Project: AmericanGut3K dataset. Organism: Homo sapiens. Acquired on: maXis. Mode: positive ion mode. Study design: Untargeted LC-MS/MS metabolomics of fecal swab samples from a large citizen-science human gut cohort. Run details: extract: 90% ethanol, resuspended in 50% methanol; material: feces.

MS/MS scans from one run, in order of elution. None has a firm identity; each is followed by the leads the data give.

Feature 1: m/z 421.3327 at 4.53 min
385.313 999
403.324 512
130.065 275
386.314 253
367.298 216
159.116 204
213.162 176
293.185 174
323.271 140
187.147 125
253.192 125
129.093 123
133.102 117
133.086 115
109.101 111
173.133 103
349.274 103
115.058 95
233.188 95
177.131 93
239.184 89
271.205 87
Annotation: Best ion formula, uncertain: C26H45O4+.

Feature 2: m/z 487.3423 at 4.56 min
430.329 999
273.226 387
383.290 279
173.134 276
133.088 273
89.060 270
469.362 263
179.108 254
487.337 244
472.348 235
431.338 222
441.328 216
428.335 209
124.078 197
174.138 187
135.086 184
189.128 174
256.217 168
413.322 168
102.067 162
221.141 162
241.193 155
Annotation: Best ion formula, uncertain: C30H47O5+. Some main peaks are unassigned, so the spectrum may be mixed.

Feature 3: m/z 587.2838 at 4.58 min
89.060 999
133.086 858
177.113 644
299.139 531 C17H19N2O3+
587.285 477 precursor
102.067 394
124.081 360
146.094 356
221.140 270
585.269 253
87.044 235 C4H7O2+
155.099 225
168.107 197
199.125 163
243.153 157
80.054 156
101.060 145 C5H9O2+
265.163 126
131.071 110 C6H11O3+
117.091 97 C6H13O2+
144.077 93 C5H10N3O2+
309.191 91 C15H25N4O3+
Annotation: Best ion formula, uncertain: C33H39N4O6+. This scan alone may not settle the call.
Ranked candidates for C33H38N4O6 [M+H]+: CC=C1C(=Cc2[nH]c(C=c3[nH]c(=CC4=NC(=O)C(CC)=C4C)c(C)c3CCC(=O)O)c(CCC(=O)O)c2C)N=C(O)C1C 0.10; none of these 0.90

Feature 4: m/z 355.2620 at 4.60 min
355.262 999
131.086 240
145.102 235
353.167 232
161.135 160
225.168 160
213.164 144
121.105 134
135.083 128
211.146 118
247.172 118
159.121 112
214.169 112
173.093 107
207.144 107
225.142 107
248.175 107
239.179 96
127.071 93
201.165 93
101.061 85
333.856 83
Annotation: Best ion formula, uncertain: C24H35O2+. This scan alone may not settle the call.

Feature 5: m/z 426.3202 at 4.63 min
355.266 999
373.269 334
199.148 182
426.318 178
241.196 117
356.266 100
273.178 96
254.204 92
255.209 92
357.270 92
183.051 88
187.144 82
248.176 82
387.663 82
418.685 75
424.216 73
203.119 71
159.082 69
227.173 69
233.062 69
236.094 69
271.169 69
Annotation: Best ion formula, uncertain: C24H44NO5+.

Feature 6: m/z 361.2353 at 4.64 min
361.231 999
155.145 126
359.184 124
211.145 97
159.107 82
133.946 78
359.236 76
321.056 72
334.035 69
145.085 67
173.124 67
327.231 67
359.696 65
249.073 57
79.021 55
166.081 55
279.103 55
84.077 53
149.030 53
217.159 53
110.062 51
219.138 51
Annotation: No confident match or formula.

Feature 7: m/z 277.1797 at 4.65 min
137.060 999 C8H9O2+
231.173 179 C16H23O+ loss of CH2O2
259.173 130
192.936 99
216.180 99
161.093 88
96.089 86
111.044 86 C6H7O2+
249.187 86
111.081 83
118.070 75
163.151 75
199.172 72
230.988 69
207.044 66
259.115 66
205.035 63
81.068 61
181.152 61
191.092 61
145.101 58 C11H13+
259.143 58
Annotation: C17H25O3+; most likely C17H24O3 as [M+H]+. No structure assigned.
Ranked candidates for C17H24O3 [M+H]+: shogaol, CCCCCC=CC(=O)CCc1ccc(O)c(OC)c1 0.19; 1-(3-hydroxy-4-methoxyphenyl)dec-3-en-5-one, CCCCCC(=O)C=CCCc1ccc(OC)c(O)c1 0.03; 1-(4-hydroxy-3-methoxyphenyl)-6-methylnon-4-en-3-one, CCCC(C)C=CC(=O)CCc1ccc(O)c(OC)c1 0.03; none of these 0.75

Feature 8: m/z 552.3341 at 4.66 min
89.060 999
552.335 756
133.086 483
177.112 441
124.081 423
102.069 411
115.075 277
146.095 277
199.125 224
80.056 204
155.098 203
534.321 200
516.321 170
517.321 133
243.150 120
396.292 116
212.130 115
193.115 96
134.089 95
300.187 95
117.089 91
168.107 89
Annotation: Low-mass fragments fit 89.060 C4H9O2+. Commonly read as 89.060 (polyethylene glycol unit), though other structures fit.

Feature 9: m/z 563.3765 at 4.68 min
563.376 999 precursor
133.086 396
89.060 356 C4H9O2+
177.113 282
124.081 197
102.068 153
155.097 127
146.094 126
115.074 111 C6H11O2+
168.108 80
221.137 76 C10H21O5+
199.125 72
144.079 64
190.121 58
87.044 54 C4H7O2+
131.070 52 C6H11O3+
141.101 40
309.166 39
265.163 38
210.120 37
80.055 36
117.090 34 C6H13O2+
Annotation: Likely PPG (9), CC(O)COC(C)COC(C)COC(C)COC(C)COC(C)COC(C)COC(C)COC(C)CO (C27H56O10, [M+Na]+). This ion alone may not settle the call.

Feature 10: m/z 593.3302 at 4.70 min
180.102 999 C10H14NO2+
303.171 431 C17H23N2O3+
133.086 378
89.060 339
115.075 323 C6H11O2+
177.112 237
124.079 147
102.067 136
80.055 135
593.331 135 precursor
343.169 125 C24H23O2+
344.171 100
146.096 99 C10H12N+
468.250 72
87.044 70 C4H7O2+
345.176 66 C14H25N4O6+
199.128 64
155.100 60
181.106 59
131.069 56
190.122 54 C12H16NO+
470.265 53 C26H36N3O5+
Annotation: C33H45N4O6+; most likely C33H44N4O6 as [M+H]+. No structure assigned. Likely class: Tetrapyrroles and derivatives. This scan alone may not settle the call.
Ranked candidates for C33H44N4O6 [M+H]+: Urobilinogen, CCC1=C(C)C(Cc2[nH]c(Cc3[nH]c(CC4NC(=O)C(C)=C4CC)c(C)c3CCC(=O)O)c(CCC(=O)O)c2C)NC1=O 0.34; CCC1=C(C)C(Cc2[nH]c(Cc3[nH]c(C=C4NC(=O)C(C)C4CC)c(C)c3CCC(=O)O)c(CCC(=O)O)c2C)NC1=O 0.03; none of these 0.63

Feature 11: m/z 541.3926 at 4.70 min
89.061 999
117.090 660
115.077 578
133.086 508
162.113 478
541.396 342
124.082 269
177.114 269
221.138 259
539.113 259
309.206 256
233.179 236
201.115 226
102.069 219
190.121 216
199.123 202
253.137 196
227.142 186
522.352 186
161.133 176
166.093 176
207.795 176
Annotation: Best ion formula, uncertain: C27H57O10+. This scan alone may not settle the call. Some main peaks are unassigned, so the spectrum may be mixed.

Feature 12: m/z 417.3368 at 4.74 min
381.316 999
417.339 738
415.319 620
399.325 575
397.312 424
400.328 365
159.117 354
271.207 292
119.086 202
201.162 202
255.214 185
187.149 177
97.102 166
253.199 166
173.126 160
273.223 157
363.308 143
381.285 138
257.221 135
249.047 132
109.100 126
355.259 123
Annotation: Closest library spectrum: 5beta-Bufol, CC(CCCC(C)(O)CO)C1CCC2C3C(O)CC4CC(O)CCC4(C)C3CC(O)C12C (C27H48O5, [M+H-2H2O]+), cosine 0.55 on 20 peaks; too weak to name it. Tentative formulas, best first: C27H45O3+, score 0.91. Under C27H45O3+: assigned ions: 399.325 C27H43O2+, 381.316 C27H41O+, 159.117 C12H15+, 119.086 C9H11+. Mass differences fit H2O to 399.325, 2 H2O to 381.316.

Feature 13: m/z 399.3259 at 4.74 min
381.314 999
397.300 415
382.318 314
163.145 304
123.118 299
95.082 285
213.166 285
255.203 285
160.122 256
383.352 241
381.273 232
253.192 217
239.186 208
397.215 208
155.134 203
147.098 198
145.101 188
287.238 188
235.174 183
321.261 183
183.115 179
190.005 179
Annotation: Mass differences fit H2O to 381.314. Low-mass fragments fit 145.101 C11H13+.

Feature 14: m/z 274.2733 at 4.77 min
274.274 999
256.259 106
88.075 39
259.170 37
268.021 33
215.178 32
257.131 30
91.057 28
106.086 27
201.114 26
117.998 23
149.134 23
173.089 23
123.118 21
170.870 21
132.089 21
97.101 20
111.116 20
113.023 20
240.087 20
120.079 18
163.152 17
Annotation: Composition C16H36NO2+; not identified further. This scan alone may not settle the call.

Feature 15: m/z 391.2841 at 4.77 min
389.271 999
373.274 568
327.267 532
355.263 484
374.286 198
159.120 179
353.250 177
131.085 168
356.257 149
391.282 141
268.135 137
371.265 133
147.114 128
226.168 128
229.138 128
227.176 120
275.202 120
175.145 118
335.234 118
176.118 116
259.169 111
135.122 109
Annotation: C24H39O4+; most likely C24H38O4 as [M+H]+. No structure assigned.
